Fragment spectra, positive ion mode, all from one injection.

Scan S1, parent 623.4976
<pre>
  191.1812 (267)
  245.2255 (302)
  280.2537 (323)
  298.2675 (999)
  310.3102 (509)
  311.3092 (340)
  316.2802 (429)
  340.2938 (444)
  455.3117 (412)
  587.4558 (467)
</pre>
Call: No formula scored well. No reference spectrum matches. Observed at 9.3 min.

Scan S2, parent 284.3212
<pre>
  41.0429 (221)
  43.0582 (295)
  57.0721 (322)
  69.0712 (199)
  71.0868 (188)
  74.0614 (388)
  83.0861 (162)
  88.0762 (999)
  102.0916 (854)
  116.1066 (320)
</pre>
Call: Small ions: 83.0861 C6H11+, 74.0614 C3H8NO+, 71.0868 C5H11+, 69.0712 C5H9+. No formula scored well. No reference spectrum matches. Observed at 9.3 min.

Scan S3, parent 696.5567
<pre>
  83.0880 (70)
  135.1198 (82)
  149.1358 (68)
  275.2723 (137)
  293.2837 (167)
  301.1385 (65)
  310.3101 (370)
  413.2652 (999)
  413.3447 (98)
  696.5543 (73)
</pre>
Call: Candidate ion formulas, none certain: C44H74NO5+ (score 0.32, explains 69%). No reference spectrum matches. Observed at 9.3 min.

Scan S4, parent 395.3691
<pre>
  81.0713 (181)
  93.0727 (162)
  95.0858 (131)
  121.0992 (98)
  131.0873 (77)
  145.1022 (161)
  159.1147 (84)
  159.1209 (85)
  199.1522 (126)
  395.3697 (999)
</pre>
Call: Small ions: 145.1022 C11H13+, 95.0858 C7H11+, 81.0713 C6H9+. No formula scored well. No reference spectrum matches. Observed at 9.4 min.

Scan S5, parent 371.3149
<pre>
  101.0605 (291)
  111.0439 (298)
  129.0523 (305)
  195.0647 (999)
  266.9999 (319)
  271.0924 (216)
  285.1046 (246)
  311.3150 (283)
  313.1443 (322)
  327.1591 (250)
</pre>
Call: Tentative composition C22H43O4+. Observed at 9.4 min.

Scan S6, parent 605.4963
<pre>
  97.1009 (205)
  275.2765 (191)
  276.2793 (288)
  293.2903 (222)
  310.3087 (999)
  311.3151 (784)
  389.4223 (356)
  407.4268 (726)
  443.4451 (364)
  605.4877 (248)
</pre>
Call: Tentative composition C34H69O8+. This scan alone may not settle the call. Observed at 9.4 min.

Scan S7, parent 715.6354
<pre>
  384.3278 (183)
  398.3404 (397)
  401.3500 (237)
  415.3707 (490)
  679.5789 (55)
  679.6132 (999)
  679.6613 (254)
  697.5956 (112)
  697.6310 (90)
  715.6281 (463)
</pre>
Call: Precursor loses HCl to 679.6613, 2 H2O to 679.6132. Candidate ion formulas, none certain: C45H83N2O4+ (score 0.22, explains 76%). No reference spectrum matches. Observed at 9.4 min.

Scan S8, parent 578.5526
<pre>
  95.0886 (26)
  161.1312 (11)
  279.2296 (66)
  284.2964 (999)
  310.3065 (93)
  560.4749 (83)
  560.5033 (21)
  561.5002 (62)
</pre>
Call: Candidate ion formulas, none certain: C37H72NO3+ (score 0.60, explains 54%). If right, neutral C37H71NO3, [M+H]+. Under C37H72NO3+: fragment formulas: 284.2964 C18H38NO+, 279.2296 C18H31O2+. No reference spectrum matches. Observed at 9.4 min.

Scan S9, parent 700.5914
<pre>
  113.1311 (56) C8H17+
  149.0235 (347) C8H5O3+
  167.0349 (145) C8H7O4+
  355.2994 (62) C25H39O+
  384.3246 (402) C26H42NO+
  391.2830 (271) C24H39O4+
  401.3525 (401)
  664.5971 (59)
  665.5936 (999)
  683.6141 (131)
</pre>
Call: Tentative composition C44H78NO5+. Estimated probability 0.51. Observed at 9.4 min.

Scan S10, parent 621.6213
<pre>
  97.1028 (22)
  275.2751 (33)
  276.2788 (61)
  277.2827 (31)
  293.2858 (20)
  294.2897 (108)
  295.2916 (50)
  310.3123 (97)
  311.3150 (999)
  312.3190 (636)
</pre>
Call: Tentative composition C40H79N2O2+. The selected precursor is its M+2 isotope peak. Observed at 9.4 min.

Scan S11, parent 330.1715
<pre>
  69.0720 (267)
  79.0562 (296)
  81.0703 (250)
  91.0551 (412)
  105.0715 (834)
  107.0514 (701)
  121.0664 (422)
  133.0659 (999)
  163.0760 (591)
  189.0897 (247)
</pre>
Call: Ion formula C19H24NO4+; adduct and structure open. This scan alone may not settle the call. Much of the strong signal is not assigned to this ion. Observed at 9.4 min.

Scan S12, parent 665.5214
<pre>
  86.0976 (443) C5H12N+
  245.1865 (806) C12H25N2O3+
  275.2746 (495) C20H35+
  293.2853 (501) C20H37O+
  310.3134 (950) C20H40NO+
  381.3823 (363) C24H49N2O+
  384.3248 (455)
  401.3492 (325) C21H45N4O3+
  552.4415 (334)
  647.6401 (999)
</pre>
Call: Tentative composition C37H69N4O6+. This scan alone may not settle the call. Estimated probability 0.75. Observed at 9.4 min.

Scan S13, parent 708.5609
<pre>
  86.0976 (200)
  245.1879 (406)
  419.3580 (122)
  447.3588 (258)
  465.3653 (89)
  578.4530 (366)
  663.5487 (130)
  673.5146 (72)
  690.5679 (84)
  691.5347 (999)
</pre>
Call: Precursor loses NH3 to 691.5347. Small ions: 86.0976 C5H12N+. Possible markers: 86.0976 (leucine or isoleucine immonium). Candidate ion formulas, none certain: C44H74N3O4+ (score 0.16, explains 87%). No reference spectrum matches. Observed at 9.4 min.

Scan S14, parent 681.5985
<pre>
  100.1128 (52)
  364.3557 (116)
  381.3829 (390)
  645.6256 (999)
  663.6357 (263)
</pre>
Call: Precursor loses HCl to 645.6256. Small ions: 100.1128 C6H14N+. No formula scored well. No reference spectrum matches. Observed at 9.4 min.

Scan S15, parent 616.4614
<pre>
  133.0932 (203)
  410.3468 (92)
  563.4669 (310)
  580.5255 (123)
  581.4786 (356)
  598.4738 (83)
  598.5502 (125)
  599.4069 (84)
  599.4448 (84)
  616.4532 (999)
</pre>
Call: No formula scored well. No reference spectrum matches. Observed at 9.5 min.

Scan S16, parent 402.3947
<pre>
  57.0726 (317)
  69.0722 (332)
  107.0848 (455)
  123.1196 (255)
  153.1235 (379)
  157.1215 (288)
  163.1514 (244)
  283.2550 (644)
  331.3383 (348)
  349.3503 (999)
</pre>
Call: Tentative composition C24H52NO3+. Much of the strong signal is not assigned to this ion. Observed at 9.5 min.

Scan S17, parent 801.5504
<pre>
  203.1416 (18)
  219.1755 (999) C15H23O+
  364.3591 (14)
  384.3259 (19)
  409.4059 (40) C27H53O2+
  666.6129 (38)
  673.6711 (35)
  784.4971 (15)
  784.5289 (85) C48H70N3O6+ (NH3 lost)
  784.5654 (18)
</pre>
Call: Tentatively Irganox 3114, CC(C)(C)c1cc(Cn2c(=O)n(Cc3cc(C(C)(C)C)c(O)c(C(C)(C)C)c3)c(=O)n(Cc3cc(C(C)(C)C)c(O)c(C(C)(C)C)c3)c2=O)cc(C(C)(C)C)c1O (C48H69N3O6, [M+NH4]+). Class: Benzene and substituted derivatives. Estimated probability 0.63. Observed at 9.5 min.
Candidates for C48H69N3O6 [M+NH4]+, with the chance of each: 0.63 Irganox 3114, CC(C)(C)c1cc(Cn2c(=O)n(Cc3cc(C(C)(C)C)c(O)c(C(C)(C)C)c3)c(=O)n(Cc3cc(C(C)(C)C)c(O)c(C(C)(C)C)c3)c2=O)cc(C(C)(C)C)c1O; 0.37 something else

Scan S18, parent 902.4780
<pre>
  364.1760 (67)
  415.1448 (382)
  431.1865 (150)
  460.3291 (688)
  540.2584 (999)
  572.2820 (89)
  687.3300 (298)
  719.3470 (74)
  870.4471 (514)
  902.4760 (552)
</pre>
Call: Precursor loses CH4O to 870.4471. No formula scored well. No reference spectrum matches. Observed at 9.5 min.

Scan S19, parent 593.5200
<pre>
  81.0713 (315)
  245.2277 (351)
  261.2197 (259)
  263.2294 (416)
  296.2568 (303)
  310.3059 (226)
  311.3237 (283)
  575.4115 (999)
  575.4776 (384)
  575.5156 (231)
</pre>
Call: Small ions: 81.0713 C6H9+. No formula scored well. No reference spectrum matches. Observed at 9.5 min.

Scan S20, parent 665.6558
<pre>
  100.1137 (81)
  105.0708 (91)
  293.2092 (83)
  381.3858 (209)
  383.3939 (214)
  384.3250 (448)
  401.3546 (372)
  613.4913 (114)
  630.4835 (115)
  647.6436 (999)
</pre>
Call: Ion formula C42H85N2O3+; adduct and structure open. This scan alone may not settle the call. Observed at 9.6 min.

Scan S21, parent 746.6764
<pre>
  355.2983 (62)
  384.3247 (522)
  401.3528 (388) C26H45N2O+
  412.3554 (39)
  665.5981 (999) C44H77N2O2+ (C2H11NO2 lost)
  683.6036 (187) C44H79N2O3+ (C2H9NO lost)
  693.5945 (62)
  693.6265 (151) C46H81N2O2+ (2 H2O + NH3 lost)
  701.6162 (434) C44H81N2O4+ (C2H7N lost)
  729.6379 (104)
</pre>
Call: Tentative composition C46H88N3O4+. Another ion of the same compound would help confirm this. Estimated probability 0.64. Observed at 9.6 min.

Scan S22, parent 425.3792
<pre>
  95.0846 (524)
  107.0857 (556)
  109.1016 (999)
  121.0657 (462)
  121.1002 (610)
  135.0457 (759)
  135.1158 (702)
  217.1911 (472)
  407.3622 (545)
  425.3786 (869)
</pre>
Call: Ion formula C30H49O+; adduct and structure open. Observed at 9.6 min.

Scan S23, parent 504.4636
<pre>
  57.0708 (31)
  97.1047 (35)
  149.1329 (43) C11H17+
  359.3660 (40) C26H47+
  375.2137 (34)
  377.3776 (107) C26H49O+
  395.3772 (36)
  395.3934 (45)
  451.4182 (102) C29H55O3+ (2 H2O + NH3 lost)
  469.4265 (999) C29H57O4+ (H2O + NH3 lost)
</pre>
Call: Likely formula C29H58O5 ([M+NH4]+, ion C29H62NO5+). Estimated probability 0.98. Observed at 9.6 min.

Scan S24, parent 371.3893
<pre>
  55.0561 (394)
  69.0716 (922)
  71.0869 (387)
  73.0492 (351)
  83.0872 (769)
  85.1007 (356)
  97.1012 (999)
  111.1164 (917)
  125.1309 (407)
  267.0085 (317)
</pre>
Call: Likely formula C24H50O2 ([M+H]+, ion C24H51O2+). Much of the strong signal is not assigned to this ion. Observed at 9.6 min.

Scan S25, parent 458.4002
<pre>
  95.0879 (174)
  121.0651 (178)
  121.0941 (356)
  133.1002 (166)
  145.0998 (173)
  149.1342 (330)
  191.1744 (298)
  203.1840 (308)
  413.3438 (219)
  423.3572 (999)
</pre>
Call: Likely formula C30H48O2 ([M+NH4]+, ion C30H52NO2+). Observed at 9.7 min.

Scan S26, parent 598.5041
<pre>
  135.1172 (91) C10H15+
  309.2413 (192) C19H33O3+
  311.2598 (360) C19H35O3+
  423.3742 (141)
  545.4308 (128)
  545.4554 (999) C35H61O4+ (2 H2O + NH3 lost)
  562.5125 (57)
  563.4574 (444)
  563.4872 (130)
  580.4745 (99)
</pre>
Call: Likely formula C35H64O6 ([M+NH4]+, ion C35H68NO6+). Estimated probability 0.78. Observed at 9.7 min.

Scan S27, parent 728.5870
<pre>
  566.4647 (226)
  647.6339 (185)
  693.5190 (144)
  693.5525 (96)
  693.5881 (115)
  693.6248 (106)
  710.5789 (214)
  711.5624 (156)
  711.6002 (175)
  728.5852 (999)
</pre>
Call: Precursor loses NH3 to 711.5624, H2O to 710.5789, H2O + NH3 to 693.5525. No formula scored well. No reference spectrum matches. Observed at 9.7 min.

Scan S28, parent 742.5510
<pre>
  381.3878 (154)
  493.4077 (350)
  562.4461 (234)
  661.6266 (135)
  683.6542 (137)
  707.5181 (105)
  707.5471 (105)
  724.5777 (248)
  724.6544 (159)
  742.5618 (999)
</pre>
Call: Precursor loses H2O + NH3 to 707.5181. No formula scored well. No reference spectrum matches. Observed at 9.7 min.

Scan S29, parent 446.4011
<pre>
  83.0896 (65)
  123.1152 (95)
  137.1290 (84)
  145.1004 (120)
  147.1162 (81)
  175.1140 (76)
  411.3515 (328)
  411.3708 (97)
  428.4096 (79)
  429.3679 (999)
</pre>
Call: Tentative composition C29H52NO2+. This scan alone may not settle the call. Observed at 9.7 min.

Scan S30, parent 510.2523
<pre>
  105.0718 (268)
  107.0498 (891) C7H7O+
  133.0654 (331) C9H9O+
  147.0818 (253) C10H11O+
  163.0781 (999)
  181.0874 (984) C10H13O3+
  189.0921 (216) C12H13O2+
  251.1136 (455) C10H19O7+
  325.1418 (471) C20H21O4+
  475.4328 (456)
</pre>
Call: Tentative composition C29H36NO7+. Another ion of the same compound would help confirm this. Estimated probability 0.52. Observed at 9.7 min.

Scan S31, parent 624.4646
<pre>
  105.0717 (455)
  171.1116 (328)
  241.2002 (599)
  259.2080 (373) C18H27O+
  331.2209 (422)
  333.2498 (493)
  571.4624 (462)
  589.4235 (516) C39H57O4+ (H2O + NH3 lost)
  607.4577 (999)
  624.4595 (579) precursor
</pre>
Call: Ion formula C39H62NO5+; adduct and structure open. This scan alone may not settle the call. Estimated probability 0.96. Observed at 9.7 min.

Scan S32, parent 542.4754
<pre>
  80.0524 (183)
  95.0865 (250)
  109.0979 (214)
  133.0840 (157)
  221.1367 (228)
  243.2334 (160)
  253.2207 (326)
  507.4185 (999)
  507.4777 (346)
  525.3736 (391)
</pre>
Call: Ion formula C32H64NO5+; adduct and structure open. This scan alone may not settle the call. Much of the strong signal is not assigned to this ion. Observed at 9.7 min.

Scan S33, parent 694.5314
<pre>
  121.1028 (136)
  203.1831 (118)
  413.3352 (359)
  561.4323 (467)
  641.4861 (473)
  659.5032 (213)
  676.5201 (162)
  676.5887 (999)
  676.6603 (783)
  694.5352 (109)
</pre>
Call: Precursor loses H2O to 676.5201. No formula scored well. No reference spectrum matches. Observed at 9.7 min.

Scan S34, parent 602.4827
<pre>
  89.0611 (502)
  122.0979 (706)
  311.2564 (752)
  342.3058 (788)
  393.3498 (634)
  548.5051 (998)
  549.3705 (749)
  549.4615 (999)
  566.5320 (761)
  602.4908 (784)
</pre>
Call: Small ions: 122.0979 C8H12N+, 89.0611 C4H9O2+. Possible markers: 89.0611 (polyethylene glycol unit). No formula scored well. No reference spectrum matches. Observed at 9.7 min.

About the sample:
Source given for the study: unidentified soil organisms
MS platform: TripleTOF 5600
Study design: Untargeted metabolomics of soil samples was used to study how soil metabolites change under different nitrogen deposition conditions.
Material: soil
Method: positive mode, TripleTOF 5600
Title: Nitrogen deposition soil samples
